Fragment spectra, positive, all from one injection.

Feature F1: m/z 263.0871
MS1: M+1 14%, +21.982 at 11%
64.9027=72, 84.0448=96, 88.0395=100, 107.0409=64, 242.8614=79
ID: Tentative composition C9H15N2O7+. Some main peaks are unassigned, so the spectrum may be mixed. Elutes at 12.8 min. CE 50.

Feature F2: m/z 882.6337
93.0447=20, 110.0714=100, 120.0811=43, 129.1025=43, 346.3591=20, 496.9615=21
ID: Fragments with one fitting formula: 129.1025 C6H13N2O+, 120.0811 C8H10N+, 110.0714 C5H8N3+, 93.0447 C5H5N2+. The spectrum may be mixed. Elutes at 14.2 min. CE 50.

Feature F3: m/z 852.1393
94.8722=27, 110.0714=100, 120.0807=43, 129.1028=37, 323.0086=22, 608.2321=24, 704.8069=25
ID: Fragments with one fitting formula: 120.0807 C8H10N+, 110.0714 C5H8N3+. The spectrum may be mixed. Elutes at 13.6 min. CE 50.

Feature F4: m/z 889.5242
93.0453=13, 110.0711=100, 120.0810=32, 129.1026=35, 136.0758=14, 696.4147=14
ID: Fragments with one fitting formula: 136.0758 C8H10NO+, 129.1026 C6H13N2O+, 120.0810 C8H10N+, 110.0711 C5H8N3+. The spectrum may be mixed. Elutes at 14.7 min. CE 50.

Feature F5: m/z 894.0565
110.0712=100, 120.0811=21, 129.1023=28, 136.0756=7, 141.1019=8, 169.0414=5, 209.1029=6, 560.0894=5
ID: Fragments with one fitting formula: 141.1019 C7H13N2O+, 136.0756 C8H10NO+, 129.1023 C6H13N2O+, 120.0811 C8H10N+, 110.0712 C5H8N3+. The spectrum may be mixed. Elutes at 14.2 min. CE 50.

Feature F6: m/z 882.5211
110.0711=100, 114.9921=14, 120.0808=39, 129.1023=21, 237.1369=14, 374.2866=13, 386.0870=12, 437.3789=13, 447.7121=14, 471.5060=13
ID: Fragments with one fitting formula: 129.1023 C6H13N2O+, 120.0808 C8H10N+, 110.0711 C5H8N3+. Elutes at 14.2 min. CE 50.

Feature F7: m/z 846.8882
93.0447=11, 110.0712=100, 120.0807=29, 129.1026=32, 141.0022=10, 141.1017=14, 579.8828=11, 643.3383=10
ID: Fragments with one fitting formula: 141.1017 C7H13N2O+, 129.1026 C6H13N2O+, 120.0807 C8H10N+, 110.0712 C5H8N3+, 93.0447 C5H5N2+. The spectrum may be mixed. Elutes at 13.9 min. CE 50.

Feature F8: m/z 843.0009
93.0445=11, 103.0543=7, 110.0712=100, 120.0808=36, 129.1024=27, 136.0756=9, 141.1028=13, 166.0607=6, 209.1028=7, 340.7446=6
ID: Fragments with one fitting formula: 136.0756 C8H10NO+, 129.1024 C6H13N2O+, 120.0808 C8H10N+, 110.0712 C5H8N3+, 103.0543 C8H7+, 93.0445 C5H5N2+. Elutes at 14.1 min. CE 50.

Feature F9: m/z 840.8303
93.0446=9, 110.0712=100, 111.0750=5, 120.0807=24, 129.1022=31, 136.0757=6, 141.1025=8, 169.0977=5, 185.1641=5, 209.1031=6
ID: Fragments with one fitting formula: 141.1025 C7H13N2O+, 136.0757 C8H10NO+, 129.1022 C6H13N2O+, 120.0807 C8H10N+, 110.0712 C5H8N3+, 93.0446 C5H5N2+. The spectrum may be mixed. Elutes at 13.7 min. CE 50.

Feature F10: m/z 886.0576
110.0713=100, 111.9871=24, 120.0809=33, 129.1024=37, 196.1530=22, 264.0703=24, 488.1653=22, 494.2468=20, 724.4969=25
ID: Fragments with one fitting formula: 129.1024 C6H13N2O+, 120.0809 C8H10N+, 110.0713 C5H8N3+. Elutes at 13.8 min. CE 50.

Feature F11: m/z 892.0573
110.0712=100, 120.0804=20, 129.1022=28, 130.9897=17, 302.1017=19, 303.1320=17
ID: Fragments with one fitting formula: 129.1022 C6H13N2O+, 120.0804 C8H10N+, 110.0712 C5H8N3+. Elutes at 12.7 min. CE 50.

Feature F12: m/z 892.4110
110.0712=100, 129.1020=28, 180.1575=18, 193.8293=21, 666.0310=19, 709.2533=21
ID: Fragments with one fitting formula: 129.1020 C6H13N2O+, 110.0712 C5H8N3+. Elutes at 12.4 min. CE 50.

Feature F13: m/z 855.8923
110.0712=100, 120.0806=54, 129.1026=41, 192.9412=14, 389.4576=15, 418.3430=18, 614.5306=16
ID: Fragments with one fitting formula: 120.0806 C8H10N+, 110.0712 C5H8N3+. Elutes at 14.6 min. CE 50.

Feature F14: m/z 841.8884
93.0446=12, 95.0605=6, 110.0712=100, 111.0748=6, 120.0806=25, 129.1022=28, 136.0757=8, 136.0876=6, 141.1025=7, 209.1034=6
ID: Fragments with one fitting formula: 141.1025 C7H13N2O+, 136.0757 C8H10NO+, 129.1022 C6H13N2O+, 120.0806 C8H10N+, 110.0712 C5H8N3+, 95.0605 C5H7N2+, 93.0446 C5H5N2+. Elutes at 13.9 min. CE 50.

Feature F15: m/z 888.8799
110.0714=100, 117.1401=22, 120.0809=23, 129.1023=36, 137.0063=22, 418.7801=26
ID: Fragments with one fitting formula: 129.1023 C6H13N2O+, 120.0809 C8H10N+, 110.0714 C5H8N3+. The spectrum may be mixed. Elutes at 14.9 min. CE 50.

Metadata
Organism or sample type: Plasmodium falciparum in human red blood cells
MS platform: Thermo Orbitrap Exploris 240
Run details: strain: PfD7-GFP; time: 8 h; material: red blood cells; health: infected; dose: 41 µM; chromatography: HILIC; Atlantis Premier BEH Z-HILIC (100 x 2.1mm, 1.7um)
Data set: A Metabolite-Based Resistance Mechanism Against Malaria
